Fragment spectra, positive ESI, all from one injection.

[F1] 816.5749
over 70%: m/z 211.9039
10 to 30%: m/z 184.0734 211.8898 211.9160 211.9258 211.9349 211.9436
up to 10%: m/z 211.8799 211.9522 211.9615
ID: Tentative composition C44H83NO10P+. The call may need more than this one scan. Much of the strong signal is not assigned to this ion. Observed at 725 s.

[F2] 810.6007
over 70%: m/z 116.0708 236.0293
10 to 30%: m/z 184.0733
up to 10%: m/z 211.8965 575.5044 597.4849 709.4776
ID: The ion is C46H85NO8P+. Observed at 730 s.

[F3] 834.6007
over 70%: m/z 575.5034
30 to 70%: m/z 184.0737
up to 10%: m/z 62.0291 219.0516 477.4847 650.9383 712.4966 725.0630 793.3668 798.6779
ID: Likely formula C48H84NO8P ([M+H]+, ion C48H85NO8P+). Class: Glycerophospholipids. This scan alone may not settle the call. Observed at 680 s.
Peaks: 184.0737 C5H15NO4P+ | 575.5034 C37H67O4+

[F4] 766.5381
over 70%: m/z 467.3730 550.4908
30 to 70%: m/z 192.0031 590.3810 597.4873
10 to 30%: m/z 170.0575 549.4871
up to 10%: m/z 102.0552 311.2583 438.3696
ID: Likely formula C43H76NO8P ([M+H]+, ion C43H77NO8P+). Class: Glycerophospholipids. Observed at 714 s.
Chance of each structure for C43H76NO8P [M+H]+: CCC=CCC=CCC=CCC=CCC=CCCCC(=O)OC(COC(=O)CCCCCCCCCCCCCCC)COP(=O)(O)OCCN(C)C: 0.04 | CCCCCC=CCC=CCC=CCC=CCCCC(=O)OCC(COP(=O)(O)OCCN(C)C)OC(=O)CCCCCCCC=CCCCCCC: 0.03 | CCC=CCC=CCC=CCC=CCCCCC(=O)OC(COC(=O)CCCCCCCC=CCCCCCCCC)COP(=O)(O)OCCN(C)C: 0.03 | not listed: 0.90
Peaks: 102.0552 C4H8NO2+ | 170.0575 C4H13NO4P+ | 311.2583 C19H35O3+ | 467.3730 C28H51O5+ | 549.4871 C35H65O4+ | 590.3810 C30H57NO8P+

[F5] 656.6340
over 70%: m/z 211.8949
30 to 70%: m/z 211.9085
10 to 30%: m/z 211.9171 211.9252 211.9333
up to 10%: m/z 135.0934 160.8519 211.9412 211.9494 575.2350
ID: Likely inorganic or metal-containing ion. Observed at 690 s.

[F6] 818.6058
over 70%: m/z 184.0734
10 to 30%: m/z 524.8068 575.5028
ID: Likely formula C48H84NO7P ([M+H]+, ion C48H85NO7P+). Observed at 677 s.
Peaks: 184.0734 C5H15NO4P+ | 575.5028 C37H67O4+

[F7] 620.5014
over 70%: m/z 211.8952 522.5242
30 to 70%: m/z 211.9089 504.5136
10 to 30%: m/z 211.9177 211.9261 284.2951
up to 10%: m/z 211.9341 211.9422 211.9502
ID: Tentatively the lipid CerP 34:0;O2 (C34H70NO6P, [M+H]+). Observed at 694 s.

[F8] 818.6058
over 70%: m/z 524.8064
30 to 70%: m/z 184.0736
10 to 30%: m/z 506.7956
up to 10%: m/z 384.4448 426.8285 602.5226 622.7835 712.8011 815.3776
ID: The ion is C48H85NO7P+. This scan alone may not settle the call. Much of the strong signal is not assigned to this ion. Observed at 730 s.

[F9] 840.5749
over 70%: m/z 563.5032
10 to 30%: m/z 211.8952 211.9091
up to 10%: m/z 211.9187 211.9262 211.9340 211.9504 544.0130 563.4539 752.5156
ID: Tentative composition C46H83NO10P+. Observed at 711 s.
Peaks: 563.5032 C36H67O4+

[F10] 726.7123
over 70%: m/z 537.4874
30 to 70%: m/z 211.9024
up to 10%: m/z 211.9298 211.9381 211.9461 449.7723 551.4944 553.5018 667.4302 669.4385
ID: Tentative composition C49H92NO2+. Observed at 705 s.

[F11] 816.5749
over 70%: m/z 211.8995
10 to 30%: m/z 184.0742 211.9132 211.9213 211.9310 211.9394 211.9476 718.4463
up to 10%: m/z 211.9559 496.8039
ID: Tentative composition C44H83NO10P+. The call may need more than this one scan. Much of the strong signal is not assigned to this ion. Observed at 678 s.

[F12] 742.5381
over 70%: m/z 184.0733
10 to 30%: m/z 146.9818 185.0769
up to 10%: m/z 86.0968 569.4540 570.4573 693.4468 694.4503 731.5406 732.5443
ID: Tentative composition C41H77NO8P+. Observed at 695 s.
Peaks: 86.0968 C5H12N+ | 184.0733 C5H15NO4P+ | 569.4540 C30H66O7P+

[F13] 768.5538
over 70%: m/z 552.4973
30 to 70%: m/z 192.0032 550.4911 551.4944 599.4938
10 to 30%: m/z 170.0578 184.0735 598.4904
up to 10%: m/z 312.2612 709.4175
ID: Tentative composition C43H79NO8P+. Observed at 707 s.

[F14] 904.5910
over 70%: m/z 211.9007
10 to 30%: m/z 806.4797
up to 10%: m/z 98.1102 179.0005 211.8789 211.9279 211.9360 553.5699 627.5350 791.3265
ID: Tentative composition C47H87NO13P+. Much of the strong signal is not assigned to this ion. Observed at 710 s.

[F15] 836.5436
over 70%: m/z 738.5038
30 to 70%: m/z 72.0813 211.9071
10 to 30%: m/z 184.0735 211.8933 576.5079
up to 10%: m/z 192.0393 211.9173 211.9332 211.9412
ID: Tentative composition C46H79NO10P+. This scan alone may not settle the call. Observed at 702 s.

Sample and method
Sample origin: Saccharomyces cerevisiae
MS platform: Q Exactive
Study design: Targeted lipidomics validation of LipidCreator transition lists in a yeast lipid matrix. Target lipids were spiked into Saccharomyces cerevisiae extract alongside decoy lipids to assess true and false identifications. No experimental group comparison is designed.
This injection: material: yeast lipid extract spiked with target lipid standards; method: LC-MS PRM, Q Exactive HF, C18 reverse phase
Project: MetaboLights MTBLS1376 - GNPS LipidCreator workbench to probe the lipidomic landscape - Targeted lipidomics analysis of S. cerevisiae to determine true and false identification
Keywords: GNPS Metabolomics MetaboLights
Accession: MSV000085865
